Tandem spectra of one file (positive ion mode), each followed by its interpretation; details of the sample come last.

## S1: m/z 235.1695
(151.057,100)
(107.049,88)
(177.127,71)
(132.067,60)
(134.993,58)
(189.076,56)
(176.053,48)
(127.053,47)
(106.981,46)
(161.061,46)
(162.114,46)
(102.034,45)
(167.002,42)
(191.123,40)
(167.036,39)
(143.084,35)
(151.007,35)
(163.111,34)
Ion formula probably C15H23O2+. Some main peaks are unassigned, so the spectrum may be mixed. Retention time: 2.7 min. CE 15.

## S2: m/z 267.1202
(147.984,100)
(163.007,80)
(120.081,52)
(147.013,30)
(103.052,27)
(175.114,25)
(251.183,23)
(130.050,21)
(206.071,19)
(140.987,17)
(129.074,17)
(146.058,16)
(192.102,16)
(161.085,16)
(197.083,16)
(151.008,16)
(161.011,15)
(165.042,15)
Small ions: 130.050 C5H8NO3+, 120.081 C8H10N+. Retention time: 2.9 min. CE 15.

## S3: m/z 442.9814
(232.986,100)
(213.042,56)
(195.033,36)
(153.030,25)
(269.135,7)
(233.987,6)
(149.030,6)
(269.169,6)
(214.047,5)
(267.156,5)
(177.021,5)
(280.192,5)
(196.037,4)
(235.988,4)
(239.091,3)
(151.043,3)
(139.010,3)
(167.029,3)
Likely inorganic or metal-containing ion. This scan alone may not settle the call. Retention time: 2.8 min. CE 15.

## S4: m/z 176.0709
(130.065,100) C9H8N+ (CH2O2 lost)
(105.032,13) C7H5O+ (C3H5NO lost)
(103.054,13) C8H7+ (C2H3NO2 lost)
(119.085,10)
(117.072,8)
(109.066,7) C7H9O+ (C3HNO lost)
(131.068,7)
(134.988,6)
(133.103,6)
(129.070,6)
(149.059,5) C9H9O2+ (HCN lost)
(113.986,5)
(143.078,5)
(121.063,4)
(102.049,4)
(105.072,4)
(107.050,4)
(133.070,3)
Ion C10H10NO2+, likely [M+H]+ of C10H9NO2; structure open. Retention time: 2.7 min. CE 15.

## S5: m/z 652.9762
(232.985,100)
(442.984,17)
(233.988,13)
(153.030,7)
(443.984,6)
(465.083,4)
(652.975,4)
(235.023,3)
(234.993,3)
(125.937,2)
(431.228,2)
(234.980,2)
Likely inorganic or metal-containing ion. Retention time: 2.8 min. CE 15.

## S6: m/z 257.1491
(130.050,100) C5H8NO3+
(173.922,12)
(174.089,9)
(128.063,8)
(102.076,8)
(169.047,8)
(105.002,7)
(170.067,7)
(257.152,7) C12H21N2O4+ precursor
(132.905,6)
(239.141,6) C12H19N2O3+ (H2O lost)
(188.983,5)
(165.996,5)
(216.939,5)
(135.010,5)
(182.103,5)
(199.057,5)
(240.064,5)
Ion formula probably C12H21N2O4+. Retention time: 2.9 min. CE 15.

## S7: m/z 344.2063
(119.086,100) C9H11+
(344.205,72) C17H30NO6+ precursor
(147.081,65) C10H11O+
(137.096,36) C9H13O+
(239.132,34)
(165.091,30) C10H13O2+
(165.095,29)
(147.985,23)
(144.102,22) C7H14NO2+
(120.091,18)
(129.075,18)
(121.028,17) C7H5O2+
(149.042,17)
(168.110,11)
(133.105,11)
(130.066,11) C9H8N+
(137.132,10) C10H17+
(105.072,10)
A weak lead: CAR 10:2;O2, C17H29NO6, [M+H]+. This scan alone may not settle the call. Retention time: 2.8 min. CE 15.

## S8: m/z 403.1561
(227.125,100) C10H20NaO4+
(403.157,20) C16H28NaO10+ precursor
(228.126,6)
(229.079,5)
(228.131,5)
(231.092,4)
(131.086,4)
(231.115,3)
(231.102,2)
(119.086,2)
(105.069,2)
(229.086,2)
(193.144,2)
Ion C16H28NaO10+, likely [M+Na]+ of C16H28O10; structure open. Retention time: 2.9 min. CE 15.

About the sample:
Acquired on: Waters SYNAPT G2-S
